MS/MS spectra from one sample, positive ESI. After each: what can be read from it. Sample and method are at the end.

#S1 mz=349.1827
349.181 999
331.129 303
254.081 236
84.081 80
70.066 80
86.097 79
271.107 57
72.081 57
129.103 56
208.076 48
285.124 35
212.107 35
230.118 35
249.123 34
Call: Small ions: 129.103 C6H13N2O+, 86.097 C5H12N+, 84.081 C5H10N+, 72.081 C4H10N+. Commonly read as 86.097 (leucine or isoleucine immonium), 84.081 (lysine or pipecolate immonium), though other structures fit. Elutes at 2.2 min.

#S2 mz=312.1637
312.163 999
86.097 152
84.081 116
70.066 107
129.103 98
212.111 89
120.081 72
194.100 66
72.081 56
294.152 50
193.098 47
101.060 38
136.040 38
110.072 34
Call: Tentative formulas, best first: C16H26NO3S+ 0.11. Small ions: 129.103 C6H13N2O+, 120.081 C8H10N+, 110.072 C5H8N3+, 101.060 C5H9O2+, 86.097 C5H12N+, 84.081 C5H10N+, 72.081 C4H10N+. Commonly read as 120.081 (phenylalanine immonium), 110.072 (histidine immonium), 86.097 (leucine or isoleucine immonium), though other structures fit. Elutes at 2.2 min.

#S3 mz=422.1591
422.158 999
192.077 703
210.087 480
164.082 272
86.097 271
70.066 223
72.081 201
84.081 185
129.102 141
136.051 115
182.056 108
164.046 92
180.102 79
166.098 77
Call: Tentative formulas, best first: C16H28N3O8S+ 0.38. Small ions: 166.098 C8H12N3O+, 129.102 C6H13N2O+, 86.097 C5H12N+, 84.081 C5H10N+, 72.081 C4H10N+, 70.066 C4H8N+. Commonly read as 86.097 (leucine or isoleucine immonium), 84.081 (lysine or pipecolate immonium), 70.066 (proline immonium), though other structures fit. Elutes at 2.3 min.

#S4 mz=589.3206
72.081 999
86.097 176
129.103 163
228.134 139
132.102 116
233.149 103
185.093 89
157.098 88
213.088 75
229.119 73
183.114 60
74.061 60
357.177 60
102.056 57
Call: Small ions: 132.102 C6H14NO2+, 129.103 C6H13N2O+, 86.097 C5H12N+, 72.081 C4H10N+. Commonly read as 86.097 (leucine or isoleucine immonium), though other structures fit. Elutes at 2.4 min.

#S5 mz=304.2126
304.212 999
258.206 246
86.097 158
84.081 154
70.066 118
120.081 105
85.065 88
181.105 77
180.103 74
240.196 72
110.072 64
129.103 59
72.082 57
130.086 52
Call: Tentative composition C15H30NO5+. This scan alone may not settle the call. (p = 0.67). Elutes at 2.4 min.
Peak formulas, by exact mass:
  m/z 70.066 C4H8N+
  m/z 72.082 C4H10N+
  m/z 84.081 C5H10N+
  m/z 85.065 C5H9O+
  m/z 86.097 C5H12N+
  m/z 120.081 C8H10N+
  m/z 130.086 C6H12NO2+
  m/z 240.196 C14H26NO2+ (CH2O2 + H2O lost)
  m/z 258.206 C14H28NO3+ (CH2O2 lost)
  m/z 304.212 precursor

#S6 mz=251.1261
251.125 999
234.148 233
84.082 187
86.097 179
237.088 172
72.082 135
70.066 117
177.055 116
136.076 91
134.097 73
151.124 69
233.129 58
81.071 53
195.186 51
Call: Unknown. Elutes at 2.5 min.

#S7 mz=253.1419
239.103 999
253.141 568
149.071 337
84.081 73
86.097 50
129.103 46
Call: Small ions: 86.097 C5H12N+, 84.081 C5H10N+. Elutes at 2.5 min.

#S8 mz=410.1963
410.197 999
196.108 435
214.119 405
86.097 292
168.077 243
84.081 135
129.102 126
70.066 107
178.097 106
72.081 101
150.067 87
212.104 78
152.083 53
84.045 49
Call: Tentative composition C16H32N3O7S+. Another ion of the same compound would help confirm this. (p = 0.55). Elutes at 2.6 min.
Peak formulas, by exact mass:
  m/z 70.066 C4H8N+
  m/z 72.081 C4H10N+
  m/z 84.045 C4H6NO+
  m/z 84.081 C5H10N+
  m/z 86.097 C5H12N+
  m/z 129.102 C6H13N2O+
  m/z 150.067 C7H8N3O+
  m/z 152.083 C7H10N3O+
  m/z 168.077 C7H10N3O2+
  m/z 178.097 C9H12N3O+
  m/z 196.108 C9H14N3O2+
  m/z 212.104 C9H14N3O3+
  m/z 214.119 C9H16N3O3+
  m/z 410.197 precursor

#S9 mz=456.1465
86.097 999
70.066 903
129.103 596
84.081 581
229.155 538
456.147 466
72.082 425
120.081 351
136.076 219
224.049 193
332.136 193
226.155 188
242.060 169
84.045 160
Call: Small ions: 136.076 C8H10NO+, 129.103 C6H13N2O+, 120.081 C8H10N+, 86.097 C5H12N+, 84.081 C5H10N+, 84.045 C4H6NO+. Commonly read as 136.076 (tyrosine immonium), 120.081 (phenylalanine immonium), 86.097 (leucine or isoleucine immonium), though other structures fit. Elutes at 2.7 min.

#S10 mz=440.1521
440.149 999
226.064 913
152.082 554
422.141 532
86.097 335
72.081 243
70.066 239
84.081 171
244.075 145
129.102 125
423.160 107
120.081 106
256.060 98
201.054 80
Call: Tentative formulas, best first: C16H30N3O7S2+ 0.11. Small ions: 152.082 C7H10N3O+, 120.081 C8H10N+, 86.097 C5H12N+, 84.081 C5H10N+, 72.081 C4H10N+, 70.066 C4H8N+. Commonly read as 86.097 (leucine or isoleucine immonium), 84.081 (lysine or pipecolate immonium), 70.066 (proline immonium), though other structures fit. Elutes at 2.7 min.

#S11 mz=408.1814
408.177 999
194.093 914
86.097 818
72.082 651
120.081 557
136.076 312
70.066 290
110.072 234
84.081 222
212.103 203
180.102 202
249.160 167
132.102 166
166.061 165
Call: Small ions: 136.076 C8H10NO+, 132.102 C6H14NO2+, 120.081 C8H10N+, 110.072 C5H8N3+, 86.097 C5H12N+, 84.081 C5H10N+, 70.066 C4H8N+. Commonly read as 136.076 (tyrosine immonium), 120.081 (phenylalanine immonium), 110.072 (histidine immonium), though other structures fit. Elutes at 2.9 min.

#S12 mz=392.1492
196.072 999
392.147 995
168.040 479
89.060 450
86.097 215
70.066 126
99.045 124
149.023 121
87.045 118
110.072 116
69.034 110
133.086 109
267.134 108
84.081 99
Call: Small ions: 168.040 C6H6N3O3+, 133.086 C6H13O3+, 110.072 C5H8N3+, 99.045 C5H7O2+, 89.060 C4H9O2+, 87.045 C4H7O2+, 86.097 C5H12N+, 84.081 C5H10N+, 70.066 C4H8N+, 69.034 C4H5O+. Commonly read as 89.060 (polyethylene glycol unit), 86.097 (leucine or isoleucine immonium), though other structures fit. Elutes at 2.9 min.

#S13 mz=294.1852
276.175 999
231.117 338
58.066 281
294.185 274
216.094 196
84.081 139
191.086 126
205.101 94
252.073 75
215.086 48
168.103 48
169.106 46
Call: [M+H]+ of C20H23NO, probably E-10-Hydroxyamitriptyline, CN(C)CCC=C1c2ccccc2CC(O)c2ccccc21. Class: Dibenzocycloheptenes. (p = 0.71). Elutes at 3.0 min.
Peak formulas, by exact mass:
  m/z 58.066 C3H8N+ dimethyliminium
  m/z 84.081 C5H10N+
  m/z 191.086 C15H11+
  m/z 205.101 C16H13+ (C4H11NO lost)
  m/z 216.094 C17H12+•
  m/z 231.117 C18H15+ (C2H9NO lost)
  m/z 276.175 C20H22N+ (H2O lost)
  m/z 294.185 precursor
Structure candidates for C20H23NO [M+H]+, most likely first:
  E-10-Hydroxyamitriptyline, CN(C)CCC=C1c2ccccc2CC(O)c2ccccc21 (0.71)
  CN(C)CCCC1(O)c2ccccc2C=Cc2ccccc21 (0.05)
  something else (0.24)

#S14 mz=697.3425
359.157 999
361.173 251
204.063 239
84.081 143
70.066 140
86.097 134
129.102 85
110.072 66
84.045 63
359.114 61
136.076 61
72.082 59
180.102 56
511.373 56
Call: Small ions: 136.076 C8H10NO+, 129.102 C6H13N2O+, 110.072 C5H8N3+, 86.097 C5H12N+, 84.081 C5H10N+, 84.045 C4H6NO+, 70.066 C4H8N+. Elutes at 3.0 min.

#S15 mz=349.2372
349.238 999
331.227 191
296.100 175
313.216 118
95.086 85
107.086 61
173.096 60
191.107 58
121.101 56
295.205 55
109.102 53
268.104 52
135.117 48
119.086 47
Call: Likely formula C21H32O4 ([M+H]+, ion C21H33O4+). (p = 0.82). Elutes at 3.1 min.
Peak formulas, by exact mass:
  m/z 95.086 C7H11+
  m/z 107.086 C8H11+
  m/z 109.102 C8H13+
  m/z 119.086 C9H11+
  m/z 121.101 C9H13+
  m/z 135.117 C10H15+
  m/z 173.096 C12H13O+
  m/z 191.107 C12H15O2+
  m/z 295.205 C21H27O+ (3 H2O lost)
  m/z 313.216 C21H29O2+ (2 H2O lost)
  m/z 331.227 C21H31O3+ (H2O lost)
  m/z 349.238 precursor
Structure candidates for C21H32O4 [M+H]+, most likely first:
  CC(O)C1CCC2C3=CC(=O)C4CC(O)C(O)CC4(C)C3CCC21C (0.44)
  Alfadolone, CC12CC(=O)C3C(CCC4CC(O)CCC43C)C1CCC2C(=O)CO (0.13)
  CC(=O)C1(O)CCC2C3CCC4CC(O)CCC4(C)C3C(=O)CC21C (0.11)
  CC(=O)C1CCC2C3CCC4CC(O)C(O)CC4(C)C3C(=O)CC12C (0.06)
  something else (0.26)

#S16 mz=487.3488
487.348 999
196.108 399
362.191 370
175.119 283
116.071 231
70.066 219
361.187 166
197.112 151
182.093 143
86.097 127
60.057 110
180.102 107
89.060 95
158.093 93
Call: Small ions: 158.093 C6H12N3O2+, 116.071 C5H10NO2+, 89.060 C4H9O2+, 86.097 C5H12N+. Commonly read as 89.060 (polyethylene glycol unit), 86.097 (leucine or isoleucine immonium), though other structures fit. Elutes at 3.1 min.

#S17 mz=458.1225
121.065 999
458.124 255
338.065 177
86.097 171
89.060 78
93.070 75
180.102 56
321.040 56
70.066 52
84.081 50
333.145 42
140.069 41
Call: Tentative formulas, best first: C18H24N3O9S+ 0.73. If right, neutral C18H23N3O9S, [M+H]+. Under C18H24N3O9S+: fragment formulas: 338.065 C10H16N3O8S+, 333.145 C17H21N2O5+, 321.040 C10H13N2O8S+, 180.102 C10H14NO2+, 121.065 C8H9O+, 93.070 C7H9+, 89.060 C4H9O2+, 86.097 C5H12N+, 84.081 C5H10N+, 70.066 C4H8N+. Elutes at 3.2 min.

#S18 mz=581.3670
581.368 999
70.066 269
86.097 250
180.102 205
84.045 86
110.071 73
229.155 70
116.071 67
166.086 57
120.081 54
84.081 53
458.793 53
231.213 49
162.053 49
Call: Small ions: 120.081 C8H10N+, 116.071 C5H10NO2+, 110.071 C5H8N3+, 86.097 C5H12N+, 84.081 C5H10N+, 84.045 C4H6NO+. Commonly read as 120.081 (phenylalanine immonium), 110.071 (histidine immonium), 86.097 (leucine or isoleucine immonium), though other structures fit. Elutes at 3.2 min.

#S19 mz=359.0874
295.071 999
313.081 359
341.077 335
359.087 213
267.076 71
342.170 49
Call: Likely formula C17H14N2O7 ([M+H]+, ion C17H15N2O7+). (p = 0.82). Elutes at 3.3 min.
Peak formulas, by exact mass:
  m/z 267.076 C15H11N2O3+ (C2H4O4 lost)
  m/z 295.071 C16H11N2O4+ (CH2O2 + H2O lost)
  m/z 341.077 C17H13N2O6+ (H2O lost)
  m/z 359.087 precursor

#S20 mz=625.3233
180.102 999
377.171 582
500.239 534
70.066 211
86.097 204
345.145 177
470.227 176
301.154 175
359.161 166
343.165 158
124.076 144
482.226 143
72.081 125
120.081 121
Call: Likely formula C33H44N4O8 ([M+H]+, ion C33H45N4O8+). (p = 0.81). Elutes at 3.3 min.
Peak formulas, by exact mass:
  m/z 70.066 C4H8N+
  m/z 72.081 C4H10N+
  m/z 86.097 C5H12N+
  m/z 120.081 C8H10N+
  m/z 124.076 C7H10NO+
  m/z 180.102 C10H14NO2+
  m/z 301.154 C17H21N2O3+
  m/z 345.145 C18H21N2O5+
  m/z 359.161 C19H23N2O5+
  m/z 377.171 C19H25N2O6+
  m/z 500.239 C26H34N3O7+

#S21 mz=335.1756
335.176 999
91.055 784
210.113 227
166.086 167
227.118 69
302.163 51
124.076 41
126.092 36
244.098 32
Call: Likely formula C21H22N2O2 ([M+H]+, ion C21H23N2O2+). (p = 0.80). Elutes at 3.3 min.
Peak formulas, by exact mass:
  m/z 91.055 C7H7+
  m/z 124.076 C7H10NO+
  m/z 126.092 C7H12NO+
  m/z 166.086 C9H12NO2+
  m/z 227.118 C14H15N2O+
  m/z 335.176 precursor

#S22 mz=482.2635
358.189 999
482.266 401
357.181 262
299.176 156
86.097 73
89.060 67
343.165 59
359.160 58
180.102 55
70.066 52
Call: Small ions: 89.060 C4H9O2+, 86.097 C5H12N+, 70.066 C4H8N+. Elutes at 3.3 min.

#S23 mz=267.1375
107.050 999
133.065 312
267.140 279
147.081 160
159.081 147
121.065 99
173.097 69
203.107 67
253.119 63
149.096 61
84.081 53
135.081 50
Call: Likely formula C18H18O2 ([M+H]+, ion C18H19O2+). (p = 0.75). Elutes at 3.3 min.
Peak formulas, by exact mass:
  m/z 107.050 C7H7O+
  m/z 121.065 C8H9O+
  m/z 133.065 C9H9O+
  m/z 135.081 C9H11O+
  m/z 147.081 C10H11O+
  m/z 149.096 C10H13O+
  m/z 159.081 C11H11O+
  m/z 173.097 C12H13O+ (C6H6O lost)
  m/z 203.107 C13H15O2+ (C5H4 lost)
  m/z 267.140 precursor
Structure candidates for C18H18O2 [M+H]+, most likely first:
  4b,5,6,10b,11,12-hexahydrochrysene-2,8-diol, Oc1ccc2c(c1)CCC1c3ccc(O)cc3CCC21 (0.08)
  Oc1ccc2c(c1)CCC1(C2)Cc2ccc(O)cc2C1 (0.05)
  Oc1ccc2c(c1)CC1(CC2)Cc2ccc(O)cc2C1 (0.04)
  something else (0.83)

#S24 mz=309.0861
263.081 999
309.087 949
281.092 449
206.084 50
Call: [M+H]+ of C17H12N2O4, probably Flazin, O=C(O)c1cc2c([nH]c3ccccc32)c(-c2ccc(CO)o2)n1. (p = 0.76). Elutes at 3.4 min.
Peak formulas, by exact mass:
  m/z 263.081 C16H11N2O2+ (CH2O2 lost)
  m/z 281.092 C16H13N2O3+ (CO lost)
  m/z 309.087 precursor
Structure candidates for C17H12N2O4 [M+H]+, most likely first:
  Flazin, O=C(O)c1cc2c([nH]c3ccccc32)c(-c2ccc(CO)o2)n1 (0.76)
  something else (0.24)

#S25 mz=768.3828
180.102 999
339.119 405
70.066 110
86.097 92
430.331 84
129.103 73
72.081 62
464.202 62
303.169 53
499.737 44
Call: Small ions: 129.103 C6H13N2O+, 86.097 C5H12N+, 72.081 C4H10N+, 70.066 C4H8N+. Elutes at 3.5 min.

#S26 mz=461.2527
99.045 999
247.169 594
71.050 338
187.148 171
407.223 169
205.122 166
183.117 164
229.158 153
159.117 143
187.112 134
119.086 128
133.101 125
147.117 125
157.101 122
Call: Likely formula C26H36O7 ([M+H]+, ion C26H37O7+). (p = 0.74). Elutes at 3.5 min.
Peak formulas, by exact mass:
  m/z 71.050 C4H7O+
  m/z 99.045 C5H7O2+
  m/z 119.086 C9H11+
  m/z 133.101 C10H13+
  m/z 147.117 C11H15+
  m/z 157.101 C12H13+
  m/z 159.117 C12H15+
  m/z 183.117 C14H15+
  m/z 187.112 C13H15O+
  m/z 187.148 C14H19+
  m/z 205.122 C13H17O2+
  m/z 247.169 C16H23O2+
  m/z 407.223 C26H31O4+ (3 H2O lost)

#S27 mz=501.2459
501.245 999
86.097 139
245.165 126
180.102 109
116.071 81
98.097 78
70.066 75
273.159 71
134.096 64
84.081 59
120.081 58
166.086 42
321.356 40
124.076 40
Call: Small ions: 124.076 C7H10NO+, 120.081 C8H10N+, 116.071 C5H10NO2+, 98.097 C6H12N+, 86.097 C5H12N+, 84.081 C5H10N+. Commonly read as 120.081 (phenylalanine immonium), 86.097 (leucine or isoleucine immonium), 84.081 (lysine or pipecolate immonium), though other structures fit. Elutes at 3.5 min.

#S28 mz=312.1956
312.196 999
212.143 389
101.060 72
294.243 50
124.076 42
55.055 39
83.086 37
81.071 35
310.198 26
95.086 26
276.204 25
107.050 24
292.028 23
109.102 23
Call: Likely formula C20H25NO2 ([M+H]+, ion C20H26NO2+). (p = 0.86). Elutes at 3.5 min.
Peak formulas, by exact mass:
  m/z 55.055 C4H7+
  m/z 81.071 C6H9+
  m/z 83.086 C6H11+
  m/z 95.086 C7H11+
  m/z 101.060 C5H9O2+
  m/z 107.050 C7H7O+
  m/z 109.102 C8H13+
  m/z 124.076 C7H10NO+
  m/z 212.143 C15H18N+
  m/z 312.196 precursor

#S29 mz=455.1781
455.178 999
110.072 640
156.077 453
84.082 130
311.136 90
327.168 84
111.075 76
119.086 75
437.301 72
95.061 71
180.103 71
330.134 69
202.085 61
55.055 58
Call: Likely formula C22H28N2O7 ([M+Na]+, ion C22H28N2NaO7+). This scan alone may not settle the call. (p = 0.75). Elutes at 3.6 min.
Peak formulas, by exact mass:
  m/z 55.055 C4H7+
  m/z 84.082 C5H10N+
  m/z 95.061 C5H7N2+
  m/z 119.086 C9H11+
  m/z 180.103 C10H14NO2+
  m/z 202.085 C10H13NNaO2+
  m/z 311.136 C15H21NO6+•
  m/z 327.168 C17H24N2NaO3+
  m/z 330.134 C18H20NO5+
  m/z 455.178 precursor

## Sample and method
Organism or sample type: Homo sapiens
Instrument: Q Exactive
Extract: methanol-water (1:1)
Treatment: anti-inflammatory diet
Clinical group: rheumatoid arthritis
Time: visit T1
Method: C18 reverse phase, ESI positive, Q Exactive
Material: feces
Dataset: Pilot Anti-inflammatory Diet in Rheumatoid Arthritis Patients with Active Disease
